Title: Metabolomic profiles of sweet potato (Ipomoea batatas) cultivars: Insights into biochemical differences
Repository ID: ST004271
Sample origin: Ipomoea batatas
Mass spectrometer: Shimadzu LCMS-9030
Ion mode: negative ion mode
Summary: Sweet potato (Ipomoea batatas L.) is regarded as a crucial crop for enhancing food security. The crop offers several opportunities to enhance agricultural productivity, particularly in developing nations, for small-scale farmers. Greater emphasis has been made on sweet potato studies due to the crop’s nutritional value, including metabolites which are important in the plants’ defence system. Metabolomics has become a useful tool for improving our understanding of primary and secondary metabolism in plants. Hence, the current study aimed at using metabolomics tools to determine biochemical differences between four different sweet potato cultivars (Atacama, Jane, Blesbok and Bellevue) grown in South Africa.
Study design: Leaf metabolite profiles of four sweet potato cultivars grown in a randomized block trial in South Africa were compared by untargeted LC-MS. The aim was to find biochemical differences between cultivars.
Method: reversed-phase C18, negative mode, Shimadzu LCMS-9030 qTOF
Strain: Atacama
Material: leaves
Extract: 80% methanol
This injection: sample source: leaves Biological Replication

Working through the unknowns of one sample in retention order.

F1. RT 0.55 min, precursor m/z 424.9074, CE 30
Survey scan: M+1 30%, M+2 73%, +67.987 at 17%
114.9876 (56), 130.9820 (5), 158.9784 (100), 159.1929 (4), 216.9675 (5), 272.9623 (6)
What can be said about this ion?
Reads as inorganic or metal-containing ion.

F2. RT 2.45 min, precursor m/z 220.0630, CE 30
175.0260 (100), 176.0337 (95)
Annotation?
Ion formula probably C11H10NO4-. A better scan would help confirm this.

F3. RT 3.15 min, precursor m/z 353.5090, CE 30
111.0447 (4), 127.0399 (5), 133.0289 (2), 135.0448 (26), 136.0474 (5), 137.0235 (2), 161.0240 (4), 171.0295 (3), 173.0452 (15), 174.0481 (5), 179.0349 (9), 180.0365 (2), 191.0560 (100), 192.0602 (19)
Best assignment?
By mass alone: 127.0399 C6H7O3-. The spectrum may be mixed.

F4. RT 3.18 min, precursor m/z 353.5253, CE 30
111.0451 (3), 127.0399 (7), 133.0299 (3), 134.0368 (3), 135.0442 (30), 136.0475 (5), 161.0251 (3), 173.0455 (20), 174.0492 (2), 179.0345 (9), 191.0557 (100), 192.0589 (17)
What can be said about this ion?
By mass alone: 127.0399 C6H7O3-. The spectrum may be mixed.

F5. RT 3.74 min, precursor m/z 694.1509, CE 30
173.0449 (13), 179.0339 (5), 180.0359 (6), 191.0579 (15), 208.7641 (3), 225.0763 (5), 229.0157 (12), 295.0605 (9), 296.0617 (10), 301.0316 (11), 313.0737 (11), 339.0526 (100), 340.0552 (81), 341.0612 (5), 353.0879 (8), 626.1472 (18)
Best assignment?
The ion is C34H29O16-. The selected precursor is its M+1 isotope peak.

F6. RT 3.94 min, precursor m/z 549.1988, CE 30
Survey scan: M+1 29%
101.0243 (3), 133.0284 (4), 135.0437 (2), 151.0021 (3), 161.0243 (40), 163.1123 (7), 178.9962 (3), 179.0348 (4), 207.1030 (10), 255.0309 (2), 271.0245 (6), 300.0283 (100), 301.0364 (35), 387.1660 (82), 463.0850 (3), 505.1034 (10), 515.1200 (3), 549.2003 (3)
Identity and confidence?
The ion is C27H33O12-.

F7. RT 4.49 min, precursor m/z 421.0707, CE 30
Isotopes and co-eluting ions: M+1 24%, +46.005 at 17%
161.0241 (4, C9H5O3-), 192.0431 (3), 193.0508 (100, C10H9O4-)
Identity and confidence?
The ion is C20H18ClO8-. This ion alone may not settle the call.

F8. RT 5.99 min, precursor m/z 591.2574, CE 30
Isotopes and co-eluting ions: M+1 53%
152.9964 (100, C3H6O5P-), 241.0102 (63)
Best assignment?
Probably LPI 18:4, C27H45O12P, as [M-H]-. A better scan would help confirm this.

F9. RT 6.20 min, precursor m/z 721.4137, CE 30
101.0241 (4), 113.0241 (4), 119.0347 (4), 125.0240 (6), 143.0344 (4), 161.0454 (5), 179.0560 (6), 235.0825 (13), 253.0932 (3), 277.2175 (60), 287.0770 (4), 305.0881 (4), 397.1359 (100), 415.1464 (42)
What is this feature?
By mass alone: 161.0454 C6H9O5-, 125.0240 C6H5O3-. The spectrum may be mixed.

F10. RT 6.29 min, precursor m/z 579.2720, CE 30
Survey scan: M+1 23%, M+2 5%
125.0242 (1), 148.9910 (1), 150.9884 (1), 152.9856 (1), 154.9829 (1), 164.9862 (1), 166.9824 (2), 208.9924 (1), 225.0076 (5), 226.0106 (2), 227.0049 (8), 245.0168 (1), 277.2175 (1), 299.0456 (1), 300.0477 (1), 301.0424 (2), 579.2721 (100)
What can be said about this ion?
Candidate ion formulas, none certain: C24H43N4O10S- (score 0.72, explains 100%). The first would be C24H44N4O10S as [M-H]-. Assuming C24H43N4O10S-: fragments: 301.0424 C9H9N4O8-, 277.2175 C18H29O2-, 166.9824 C3H3O8-, 164.9862 C4H5O5S-, 154.9829 C2H3O8-, 152.9856 C3H5O5S-, 150.9884 C3H3O7-, 148.9910 C4H5O4S-, 125.0242 C6H5O3-.

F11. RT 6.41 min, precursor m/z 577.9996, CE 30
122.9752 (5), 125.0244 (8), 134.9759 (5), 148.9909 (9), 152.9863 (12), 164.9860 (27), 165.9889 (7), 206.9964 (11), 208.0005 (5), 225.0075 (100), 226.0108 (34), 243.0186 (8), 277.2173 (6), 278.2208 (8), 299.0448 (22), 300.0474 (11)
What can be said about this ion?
Reads as multiply charged ion. This ion alone may not settle the call. The spectrum may be mixed.

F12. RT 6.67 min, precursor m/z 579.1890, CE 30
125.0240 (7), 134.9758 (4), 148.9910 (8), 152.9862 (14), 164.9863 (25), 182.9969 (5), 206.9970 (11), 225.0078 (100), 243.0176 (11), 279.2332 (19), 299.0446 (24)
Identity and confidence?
By mass alone: 125.0240 C6H5O3-. Candidate ion formulas, none certain: C23H37N2O11P2- (score 0.12, explains 100%). The spectrum may be mixed.

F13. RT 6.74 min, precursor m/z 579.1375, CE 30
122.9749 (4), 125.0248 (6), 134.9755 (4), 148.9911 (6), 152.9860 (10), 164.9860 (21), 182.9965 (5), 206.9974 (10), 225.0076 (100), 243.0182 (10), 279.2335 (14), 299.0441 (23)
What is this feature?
By mass alone: 125.0248 C6H5O3-. Candidate ion formulas, none certain: C18H33N2O15P2- (score 0.10, explains 100%). The spectrum may be mixed.

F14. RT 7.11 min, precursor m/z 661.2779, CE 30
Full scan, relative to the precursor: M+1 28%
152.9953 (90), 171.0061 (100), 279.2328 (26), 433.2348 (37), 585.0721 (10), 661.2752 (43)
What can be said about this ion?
Candidate ion formulas, none certain: C34H46O11P- (score 0.25, explains 91%).

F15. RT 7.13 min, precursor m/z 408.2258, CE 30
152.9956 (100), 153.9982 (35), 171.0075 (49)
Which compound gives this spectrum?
Probably LPA 16:1, C19H37O7P, as [M-H]-. The selected precursor is its M+1 isotope peak.

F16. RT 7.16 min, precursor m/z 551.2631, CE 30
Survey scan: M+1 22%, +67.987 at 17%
152.9957 (12), 227.0327 (6), 255.2336 (100, C16H31O2-), 279.2345 (4), 483.2730 (14, C22H44O9P- (loss of CHNaO2))
Identity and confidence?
Probably LPG 16:0, C22H45O9P, as [M-H+HCOONa]-. This ion alone may not settle the call.

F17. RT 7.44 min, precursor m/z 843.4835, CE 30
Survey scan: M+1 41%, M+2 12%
185.0220 (36, C4H10O6P-), 253.2176 (23, C16H29O2-), 421.2372 (100, C27H33O4-)
Identity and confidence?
The ion is C40H77O14P2-. This ion alone may not settle the call.

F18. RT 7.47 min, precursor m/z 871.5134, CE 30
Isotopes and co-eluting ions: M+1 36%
255.2320 (56, C16H31O2-), 279.2344 (34), 422.2475 (11), 423.2526 (81), 447.2523 (100), 448.2556 (4), 856.2001 (5)
What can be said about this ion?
Ion formula probably C42H81O14P2-. This ion alone may not settle the call.

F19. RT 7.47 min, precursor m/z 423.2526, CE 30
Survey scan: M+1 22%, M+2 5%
255.2332 (100, C16H31O2-)
Which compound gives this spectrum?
Tentatively CCCCCCCCCCCCCCCC(=O)OCC(O)COP(=O)(O)OC or a related isomer (C20H41O7P, [M-H]-).
Chance of each structure for C20H41O7P [M-H]-: CCCCCCCCCCCCCCCC(=O)OCC(O)COP(=O)(O)OC 0.55; CCCCCCCCCCCCCCCC(=O)OC(CO)COP(=O)(O)OC (in silico) 0.04; (2-methoxy-3-phosphonooxypropyl) hexadecanoate, CCCCCCCCCCCCCCCC(=O)OCC(COP(=O)(O)O)OC 0.04; something else 0.37

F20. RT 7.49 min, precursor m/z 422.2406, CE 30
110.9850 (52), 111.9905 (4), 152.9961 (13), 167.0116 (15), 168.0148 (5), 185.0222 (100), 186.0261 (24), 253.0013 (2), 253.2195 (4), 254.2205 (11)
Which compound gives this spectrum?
Likely formula C20H39O7P ([M-H]-, ion C20H38O7P-). The selected precursor is its M+1 isotope peak.

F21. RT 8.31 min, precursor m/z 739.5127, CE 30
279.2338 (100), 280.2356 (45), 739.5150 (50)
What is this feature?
Tentatively CCCC=CCC=CCCCCCCCC(=O)NCCOP(=O)(O)OCC(O)COC(=O)CCCCCCCCCC=CCC=CCCCCC or a related isomer (C41H74NO8P, [M-H]-). The selected precursor is its M+1 isotope peak.

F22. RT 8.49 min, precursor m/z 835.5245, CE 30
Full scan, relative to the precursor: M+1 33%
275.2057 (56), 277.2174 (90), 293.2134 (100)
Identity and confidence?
Ion formula probably C43H78O13P-. The selected precursor is its M+2 isotope peak.

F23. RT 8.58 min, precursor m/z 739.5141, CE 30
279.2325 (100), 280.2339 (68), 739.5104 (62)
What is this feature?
Tentatively CCCC=CCC=CCCCCCCCC(=O)NCCOP(=O)(O)OCC(O)COC(=O)CCCCCCCCCC=CCC=CCCCCC or a related isomer (C41H74NO8P, [M-H]-). The selected precursor is its M+1 isotope peak.

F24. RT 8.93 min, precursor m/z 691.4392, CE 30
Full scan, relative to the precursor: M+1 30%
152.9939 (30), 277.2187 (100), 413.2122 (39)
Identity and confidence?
The ion is C39H64O8P-. A better scan would help confirm this.

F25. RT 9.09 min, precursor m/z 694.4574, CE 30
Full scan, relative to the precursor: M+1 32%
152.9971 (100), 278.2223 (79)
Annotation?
Ion formula probably C39H66O8P-. The selected precursor is its M+1 isotope peak.
